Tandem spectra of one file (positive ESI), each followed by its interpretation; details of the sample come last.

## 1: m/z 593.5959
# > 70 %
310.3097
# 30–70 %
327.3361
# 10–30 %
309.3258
Likely CCCCCCCCCCCCCCCCCC(=O)NCCNC(=O)CCCCCCCCCCCCCCCCC or a close isomer (C38H76N2O2, [M+H]+). Class: Fatty Acyls. RT 24.2 min.
Chance of each structure for C38H76N2O2 [M+H]+: CCCCCCCCCCCCCCCCCC(=O)NCCNC(=O)CCCCCCCCCCCCCCCCC, p=0.75; none of these, p=0.25
Peak assignments: 327.3361 C20H43N2O+; 310.3097 C20H40NO+; 309.3258 C20H41N2+

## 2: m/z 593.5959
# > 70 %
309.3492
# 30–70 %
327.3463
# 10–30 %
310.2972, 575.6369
Ion formula C38H77N2O2+; adduct and structure open. A better scan would help confirm this. RT 24.2 min.
Peak assignments: 309.3492 C22H45+

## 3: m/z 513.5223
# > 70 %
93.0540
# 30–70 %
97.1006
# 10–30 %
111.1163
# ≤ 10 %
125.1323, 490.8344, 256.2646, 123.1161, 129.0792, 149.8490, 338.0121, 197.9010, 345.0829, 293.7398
A weak lead: MG O-30:0, C33H68O3, [M+H]+. RT 24.3 min.
Peak assignments: 125.1323 C9H17+; 123.1161 C9H15+; 111.1163 C8H15+; 97.1006 C7H13+; 93.0540 C3H9O3+

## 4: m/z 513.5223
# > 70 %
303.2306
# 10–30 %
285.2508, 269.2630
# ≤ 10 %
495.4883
Ion formula C33H69O3+; adduct and structure open. A better scan would help confirm this. Much of the strong signal is not assigned to this ion. RT 24.3 min.

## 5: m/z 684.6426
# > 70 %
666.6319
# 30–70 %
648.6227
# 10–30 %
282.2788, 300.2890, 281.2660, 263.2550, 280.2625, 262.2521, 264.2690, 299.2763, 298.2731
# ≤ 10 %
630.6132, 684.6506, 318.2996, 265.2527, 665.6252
Neutral losses: H2O to 666.6319, 2 H2O to 648.6227. RT 24.3 min.

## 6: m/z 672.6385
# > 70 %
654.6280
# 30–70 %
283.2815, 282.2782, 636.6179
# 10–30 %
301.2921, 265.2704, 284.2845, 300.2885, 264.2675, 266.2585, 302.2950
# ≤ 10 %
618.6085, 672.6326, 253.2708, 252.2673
Tentative composition C41H84NO5+. The selected precursor is its M+2 isotope peak. RT 24.3 min.

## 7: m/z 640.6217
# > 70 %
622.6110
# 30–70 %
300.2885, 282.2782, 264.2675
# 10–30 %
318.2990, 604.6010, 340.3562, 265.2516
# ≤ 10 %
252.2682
Probably Cer 40:0;O3, C40H81NO4, as [M+H]+. RT 24.4 min.
Peak assignments: 622.6110 C40H80NO3+; 604.6010 C40H78NO2+; 340.3562 C22H46NO+; 318.2990 C18H40NO3+; 300.2885 C18H38NO2+; 282.2782 C18H36NO+; 265.2516 C18H33O+; 264.2675 C18H34N+; 252.2682 C17H34N+

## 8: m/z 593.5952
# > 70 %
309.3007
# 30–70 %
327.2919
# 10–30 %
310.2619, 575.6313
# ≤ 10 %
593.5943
Ion formula C38H77N2O2+; adduct and structure open. A better scan would help confirm this. RT 24.4 min.
Chance of each structure for C38H76N2O2 [M+H]+: CCCCCCCCCCCCCCCCCC(=O)NCCNC(=O)CCCCCCCCCCCCCCCCC, p=0.42; none of these, p=0.58

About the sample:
Source given for the study: soil microbial community
Instrument: LTQ Orbitrap Velos Pro
This injection: method: LC-MS/MS positive mode, reversed-phase lipidomics; material: arid grassland soil; treatment: rewetting with water to 19% gravimetric water; time: 10 min after wet-up
Title: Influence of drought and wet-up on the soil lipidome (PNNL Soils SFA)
